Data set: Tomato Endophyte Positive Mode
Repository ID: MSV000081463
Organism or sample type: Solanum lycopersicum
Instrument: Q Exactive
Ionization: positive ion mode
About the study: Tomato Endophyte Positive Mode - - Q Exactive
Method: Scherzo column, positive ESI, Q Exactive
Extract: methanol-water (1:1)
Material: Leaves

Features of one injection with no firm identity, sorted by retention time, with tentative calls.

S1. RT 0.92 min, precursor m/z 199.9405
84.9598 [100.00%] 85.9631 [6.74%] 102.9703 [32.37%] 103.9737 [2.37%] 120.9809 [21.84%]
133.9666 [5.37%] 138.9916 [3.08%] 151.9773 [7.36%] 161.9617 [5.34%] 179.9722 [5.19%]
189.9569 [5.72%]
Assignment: Likely inorganic or metal-containing ion. Confidence 0.80.

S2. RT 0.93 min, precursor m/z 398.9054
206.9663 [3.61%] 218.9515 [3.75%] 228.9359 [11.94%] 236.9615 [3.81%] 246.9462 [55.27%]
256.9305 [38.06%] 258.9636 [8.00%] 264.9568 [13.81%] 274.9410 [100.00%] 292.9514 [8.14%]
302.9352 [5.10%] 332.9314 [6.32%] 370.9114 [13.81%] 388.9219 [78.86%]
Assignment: Likely inorganic or metal-containing ion. Confidence 0.80.

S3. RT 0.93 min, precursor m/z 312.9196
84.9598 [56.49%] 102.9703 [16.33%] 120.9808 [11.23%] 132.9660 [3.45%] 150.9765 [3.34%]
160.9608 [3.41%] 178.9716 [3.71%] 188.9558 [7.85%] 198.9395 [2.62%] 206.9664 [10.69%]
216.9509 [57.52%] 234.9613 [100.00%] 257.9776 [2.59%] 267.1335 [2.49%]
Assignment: Likely inorganic or metal-containing ion. Confidence 0.80.

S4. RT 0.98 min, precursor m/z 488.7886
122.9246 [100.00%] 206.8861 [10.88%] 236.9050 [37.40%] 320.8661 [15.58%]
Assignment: Likely inorganic or metal-containing ion. Confidence 0.80.

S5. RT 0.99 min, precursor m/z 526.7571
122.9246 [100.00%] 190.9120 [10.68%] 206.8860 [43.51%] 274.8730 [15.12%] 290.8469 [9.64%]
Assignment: Likely inorganic or metal-containing ion. Confidence 0.80.

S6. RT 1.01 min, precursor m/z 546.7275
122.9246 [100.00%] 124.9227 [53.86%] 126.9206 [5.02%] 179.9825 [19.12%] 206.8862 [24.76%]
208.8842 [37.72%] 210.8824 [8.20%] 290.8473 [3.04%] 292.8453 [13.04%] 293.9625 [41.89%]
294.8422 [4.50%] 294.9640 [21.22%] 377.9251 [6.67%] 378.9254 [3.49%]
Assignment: Likely inorganic or metal-containing ion. Confidence 0.80.

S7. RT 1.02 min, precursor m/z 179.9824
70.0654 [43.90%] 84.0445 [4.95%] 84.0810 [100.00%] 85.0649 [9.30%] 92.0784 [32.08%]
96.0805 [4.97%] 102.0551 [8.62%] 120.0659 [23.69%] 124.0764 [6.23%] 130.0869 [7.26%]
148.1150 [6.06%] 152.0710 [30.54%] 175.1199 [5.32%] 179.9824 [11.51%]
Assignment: Not annotated.

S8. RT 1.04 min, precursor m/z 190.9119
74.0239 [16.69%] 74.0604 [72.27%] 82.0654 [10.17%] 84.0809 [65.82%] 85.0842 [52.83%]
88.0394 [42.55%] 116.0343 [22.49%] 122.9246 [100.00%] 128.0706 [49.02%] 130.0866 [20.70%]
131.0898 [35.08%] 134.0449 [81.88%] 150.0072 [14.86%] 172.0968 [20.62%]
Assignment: Probably not a sample metabolite as such: salt cluster ion, C2H2O4NaK2+. A better scan would help confirm this. Confidence 0.95.

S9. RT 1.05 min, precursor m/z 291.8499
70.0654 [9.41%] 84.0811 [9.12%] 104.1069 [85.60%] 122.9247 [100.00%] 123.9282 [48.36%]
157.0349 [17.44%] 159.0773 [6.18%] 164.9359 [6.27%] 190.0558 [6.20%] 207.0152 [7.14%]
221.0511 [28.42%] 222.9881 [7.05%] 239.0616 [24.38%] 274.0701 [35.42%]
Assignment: Small ions: 84.0811 C5H10N+, 70.0654 C4H8N+.

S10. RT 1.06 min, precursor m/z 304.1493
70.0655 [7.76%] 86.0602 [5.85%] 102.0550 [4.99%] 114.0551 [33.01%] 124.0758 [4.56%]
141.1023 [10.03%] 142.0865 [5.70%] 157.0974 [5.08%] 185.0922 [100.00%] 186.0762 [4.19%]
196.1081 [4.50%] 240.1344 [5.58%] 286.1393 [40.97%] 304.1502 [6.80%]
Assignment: [M+H]+ of C12H21N3O6, probably Nicotianamine, NC(CCNC(CCN1CCC1C(=O)O)C(=O)O)C(=O)O. Class: Carboxylic acids and derivatives. Confidence 0.75.
Chance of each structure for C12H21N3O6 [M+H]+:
  75% Nicotianamine, NC(CCNC(CCN1CCC1C(=O)O)C(=O)O)C(=O)O
  25% something else
Peak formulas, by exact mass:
  304.1502 C12H22N3O6+ (precursor)
  286.1393 C12H20N3O5+ (H2O lost)
  240.1344 C11H18N3O3+ (CH2O2 + H2O lost)
  196.1081 C9H14N3O2+ (C3H8O4 lost)
  186.0762 C8H12NO4+ (C4H10N2O2 lost)
  185.0922 C8H13N2O3+ (C4H9NO3 lost)
  157.0974 C7H13N2O2+ (C5H9NO4 lost)
  142.0865 C7H12NO2+ (C5H10N2O4 lost)
  141.1023 C7H13N2O+ (C5H9NO5 lost)
  124.0758 C7H10NO+ (C5H12N2O5 lost)
  114.0551 C5H8NO2+ (C7H14N2O4 lost)
  102.0550 C4H8NO2+
  86.0602 C4H8NO+
  70.0655 C4H8N+

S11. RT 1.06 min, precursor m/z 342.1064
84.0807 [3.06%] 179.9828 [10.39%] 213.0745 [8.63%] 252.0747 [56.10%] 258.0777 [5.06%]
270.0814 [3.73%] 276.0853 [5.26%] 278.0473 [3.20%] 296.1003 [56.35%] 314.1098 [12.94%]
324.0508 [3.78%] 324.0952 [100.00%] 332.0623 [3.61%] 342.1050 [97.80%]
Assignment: [M+K]+ of C12H21N3O6; best candidate, uncertain: Nicotianamine, NC(CCNC(CCN1CCC1C(=O)O)C(=O)O)C(=O)O. Class: Carboxylic acids and derivatives. Another ion of the same compound would help confirm this. Confidence 0.70.
Peak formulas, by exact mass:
  342.1050 C12H21KN3O6+ (precursor)
  324.0952 C12H19KN3O5+ (H2O lost)
  296.1003 C11H19KN3O4+ (CH2O2 lost)
  276.0853 C9H19KNO6+ (C3H2N2 lost)
  252.0747 C9H15KN3O3+ (C3H6O3 lost)
  179.9828 C6H5KO4+•

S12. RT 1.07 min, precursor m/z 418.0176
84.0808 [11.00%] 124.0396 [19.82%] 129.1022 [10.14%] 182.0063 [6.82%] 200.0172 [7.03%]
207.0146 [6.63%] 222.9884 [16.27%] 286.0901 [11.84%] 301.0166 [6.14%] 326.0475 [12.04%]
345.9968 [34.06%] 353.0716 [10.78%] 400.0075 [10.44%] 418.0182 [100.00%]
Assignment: Losses from the precursor: H2O to 400.0075. Small ions: 124.0396 C6H6NO2+, 84.0808 C5H10N+. Formula candidates: C16H17ClNO6S2+ 0.12.

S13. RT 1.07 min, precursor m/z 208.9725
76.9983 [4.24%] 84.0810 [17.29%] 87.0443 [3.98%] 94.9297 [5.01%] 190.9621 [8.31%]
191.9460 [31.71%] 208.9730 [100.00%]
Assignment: Likely inorganic or metal-containing ion. Confidence 0.80.

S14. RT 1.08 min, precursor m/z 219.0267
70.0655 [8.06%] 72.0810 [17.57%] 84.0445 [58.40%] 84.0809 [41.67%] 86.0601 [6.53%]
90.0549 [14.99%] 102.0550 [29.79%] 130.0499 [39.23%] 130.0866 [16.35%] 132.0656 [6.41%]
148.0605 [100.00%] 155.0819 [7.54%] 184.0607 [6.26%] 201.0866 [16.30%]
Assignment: Small ions: 130.0499 C5H8NO3+, 102.0550 C4H8NO2+, 90.0549 C3H8NO2+, 86.0601 C4H8NO+, 84.0445 C4H6NO+, 70.0655 C4H8N+.

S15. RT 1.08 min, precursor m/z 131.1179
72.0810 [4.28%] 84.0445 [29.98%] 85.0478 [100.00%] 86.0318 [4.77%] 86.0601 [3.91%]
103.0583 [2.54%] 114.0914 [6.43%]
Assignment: Likely formula C6H14N2O ([M+H]+, ion C6H15N2O+). Some main peaks are unassigned, so the spectrum may be mixed.

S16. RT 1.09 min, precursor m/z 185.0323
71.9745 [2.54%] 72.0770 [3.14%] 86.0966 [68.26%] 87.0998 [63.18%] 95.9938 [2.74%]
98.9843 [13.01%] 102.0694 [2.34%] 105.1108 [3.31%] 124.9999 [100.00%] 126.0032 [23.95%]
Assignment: Tentative composition C5H10KN2O3+. Another ion of the same compound would help confirm this.

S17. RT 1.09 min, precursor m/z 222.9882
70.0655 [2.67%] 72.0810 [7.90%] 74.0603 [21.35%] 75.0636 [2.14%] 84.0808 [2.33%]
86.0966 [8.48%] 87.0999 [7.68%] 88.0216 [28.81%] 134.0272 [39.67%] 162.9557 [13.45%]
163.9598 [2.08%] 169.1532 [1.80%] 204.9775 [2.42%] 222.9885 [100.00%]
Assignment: No annotation.

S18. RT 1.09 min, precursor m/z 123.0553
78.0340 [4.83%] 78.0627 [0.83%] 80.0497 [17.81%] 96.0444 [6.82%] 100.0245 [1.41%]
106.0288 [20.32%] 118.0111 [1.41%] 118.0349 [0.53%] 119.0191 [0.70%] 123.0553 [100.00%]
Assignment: [M+H]+ of C6H6N2O, probably Nicotinamide, NC(=O)c1cccnc1. Class: Pyridines and derivatives. Confidence 0.76.
Chance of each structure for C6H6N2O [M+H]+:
  76% Nicotinamide, NC(=O)c1cccnc1
  13% 4H-pyridine-4-carboxamide, NC(=O)C1C=C=NC=C1
  4% 5-methanimidoyl-1H-pyridin-2-one, N=Cc1ccc(=O)[nH]c1
  7% something else
Peak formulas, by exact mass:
  123.0553 C6H7N2O+ (precursor)
  106.0288 C6H4NO+ (NH3 lost)
  96.0444 C5H6NO+ (HCN lost)
  80.0497 C5H6N+ (HNCO lost)
  78.0340 C5H4N+ (CH3NO lost)

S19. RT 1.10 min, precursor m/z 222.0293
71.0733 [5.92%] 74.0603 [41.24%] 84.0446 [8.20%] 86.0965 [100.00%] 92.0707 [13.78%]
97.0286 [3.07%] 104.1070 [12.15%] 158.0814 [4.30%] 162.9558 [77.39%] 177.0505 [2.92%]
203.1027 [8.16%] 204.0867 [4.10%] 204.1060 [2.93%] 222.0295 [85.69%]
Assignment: [M+K]+ of C5H14NO4P, probably Phosphocholine, C[N+](C)(C)CCOP(=O)([O-])O. Confidence 0.88.
Chance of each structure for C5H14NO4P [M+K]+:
  88% Phosphocholine, C[N+](C)(C)CCOP(=O)([O-])O
  12% something else
Peak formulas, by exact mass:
  222.0295 C5H14KNO4P+ (precursor)
  162.9558 C2H5KO4P+ (C3H9N lost)
  104.1070 C5H14NO+ choline
  86.0965 C5H12N+ (H2KO4P lost)
  84.0446 C4H6NO+ (CH8KO3P lost)
  74.0603 C3H8NO+ (C2H6KO3P lost)

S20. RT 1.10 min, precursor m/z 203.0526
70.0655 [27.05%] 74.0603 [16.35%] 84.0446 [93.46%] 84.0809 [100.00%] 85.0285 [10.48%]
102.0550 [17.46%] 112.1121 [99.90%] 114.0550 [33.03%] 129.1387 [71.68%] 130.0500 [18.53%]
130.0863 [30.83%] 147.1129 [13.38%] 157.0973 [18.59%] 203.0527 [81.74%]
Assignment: Small ions: 130.0500 C5H8NO3+, 84.0446 C4H6NO+.

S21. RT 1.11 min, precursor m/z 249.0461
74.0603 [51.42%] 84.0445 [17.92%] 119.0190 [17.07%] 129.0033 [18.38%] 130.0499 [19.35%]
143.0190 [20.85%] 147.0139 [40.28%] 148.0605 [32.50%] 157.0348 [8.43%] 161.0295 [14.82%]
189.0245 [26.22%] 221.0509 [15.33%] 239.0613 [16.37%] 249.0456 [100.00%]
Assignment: Losses from the precursor: CO to 221.0509, C2H4O2 to 189.0245.

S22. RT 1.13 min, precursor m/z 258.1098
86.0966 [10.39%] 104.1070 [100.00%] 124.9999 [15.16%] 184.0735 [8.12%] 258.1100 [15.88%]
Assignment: Formula candidates: C8H21NO6P+ 0.67; C10H21KNO4+ 0.09; C13H17NNaO3+ 0.09. Assuming C8H21NO6P+: fragment formulas: 184.0735 C5H15NO4P+, 124.9999 C2H6O4P+, 104.1070 C5H14NO+, 86.0966 C5H12N+. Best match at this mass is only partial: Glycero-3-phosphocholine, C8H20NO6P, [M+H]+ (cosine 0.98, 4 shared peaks).

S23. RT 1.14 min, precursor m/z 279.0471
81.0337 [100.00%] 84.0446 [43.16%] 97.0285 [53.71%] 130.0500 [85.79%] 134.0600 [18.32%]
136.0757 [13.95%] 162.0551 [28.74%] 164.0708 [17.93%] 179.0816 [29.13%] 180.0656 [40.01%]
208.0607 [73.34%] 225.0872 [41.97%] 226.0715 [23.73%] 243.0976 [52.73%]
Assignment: Tentative composition C11H12NaO7+. Another ion of the same compound would help confirm this. Some main peaks are unassigned, so the spectrum may be mixed.

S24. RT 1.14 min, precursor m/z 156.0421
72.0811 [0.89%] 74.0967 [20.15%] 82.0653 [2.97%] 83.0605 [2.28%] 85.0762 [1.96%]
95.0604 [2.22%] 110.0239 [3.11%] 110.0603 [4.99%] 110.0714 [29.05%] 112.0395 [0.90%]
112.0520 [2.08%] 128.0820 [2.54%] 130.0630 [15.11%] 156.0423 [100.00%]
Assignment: Tentative composition C5H11KNO2+. Another ion of the same compound would help confirm this.

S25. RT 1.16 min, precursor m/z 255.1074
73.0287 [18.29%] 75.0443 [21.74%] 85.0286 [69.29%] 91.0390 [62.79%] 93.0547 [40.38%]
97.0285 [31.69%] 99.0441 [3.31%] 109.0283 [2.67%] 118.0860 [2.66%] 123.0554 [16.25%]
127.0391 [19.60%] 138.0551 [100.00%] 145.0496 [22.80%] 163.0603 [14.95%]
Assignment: Composition C9H19O8+; not identified further. Class: Glycerolipids. Confidence 1.00.
Peak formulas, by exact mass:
  163.0603 C6H11O5+ (C3H8O3 lost)
  145.0496 C6H9O4+ (C3H10O4 lost)
  127.0391 C6H7O3+ (C3H12O5 lost)
  97.0285 C5H5O2+ (C4H14O6 lost)
  93.0547 C3H9O3+ (C6H10O5 lost)
  91.0390 C3H7O3+ (C6H12O5 lost)
  85.0286 C4H5O2+ (C5H14O6 lost)
  75.0443 C3H7O2+ (C6H12O6 lost)
  73.0287 C3H5O2+ (C6H14O6 lost)

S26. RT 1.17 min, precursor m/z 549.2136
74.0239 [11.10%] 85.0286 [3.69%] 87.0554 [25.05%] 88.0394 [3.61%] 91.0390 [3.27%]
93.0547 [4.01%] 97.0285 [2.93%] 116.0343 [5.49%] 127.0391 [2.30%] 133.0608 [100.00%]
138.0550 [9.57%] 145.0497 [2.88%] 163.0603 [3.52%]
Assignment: Small ions: 138.0550 C7H8NO2+, 116.0343 C4H6NO3+, 87.0554 C3H7N2O+, 74.0239 C2H4NO2+. Formula candidates: C19H37N2O16+ 0.15.

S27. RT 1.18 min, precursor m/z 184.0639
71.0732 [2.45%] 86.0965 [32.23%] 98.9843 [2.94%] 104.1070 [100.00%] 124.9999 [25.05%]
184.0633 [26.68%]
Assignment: [M+H]+ of C5H13NO4S, probably choline sulfate, C[N+](C)(C)CCOS(=O)(=O)[O-]. Class: Organic sulfuric acids and derivatives. Confidence 0.74.
Chance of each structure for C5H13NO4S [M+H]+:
  74% choline sulfate, C[N+](C)(C)CCOS(=O)(=O)[O-]
  26% something else
Peak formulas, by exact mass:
  184.0633 C5H14NO4S+ (precursor)
  104.1070 C5H14NO+ choline
  86.0965 C5H12N+ (H2O4S lost)

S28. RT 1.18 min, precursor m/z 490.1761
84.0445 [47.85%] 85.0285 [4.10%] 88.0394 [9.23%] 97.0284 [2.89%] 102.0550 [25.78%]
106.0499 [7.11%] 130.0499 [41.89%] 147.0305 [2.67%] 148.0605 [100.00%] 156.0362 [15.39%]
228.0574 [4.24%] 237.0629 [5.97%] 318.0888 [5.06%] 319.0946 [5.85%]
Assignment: Probably not a sample metabolite as such: magnesium adduct ion, MgC17H30N4O11+. Confidence 0.56.

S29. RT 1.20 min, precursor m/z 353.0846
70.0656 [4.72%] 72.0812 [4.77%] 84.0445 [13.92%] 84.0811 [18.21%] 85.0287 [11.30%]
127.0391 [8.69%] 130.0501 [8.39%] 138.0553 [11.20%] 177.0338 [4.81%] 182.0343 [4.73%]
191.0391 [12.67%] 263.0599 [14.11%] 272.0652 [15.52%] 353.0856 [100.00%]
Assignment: Small ions: 138.0553 C7H8NO2+, 130.0501 C5H8NO3+, 127.0391 C6H7O3+, 85.0287 C4H5O2+, 84.0811 C5H10N+, 84.0445 C4H6NO+, 72.0812 C4H10N+, 70.0656 C4H8N+.
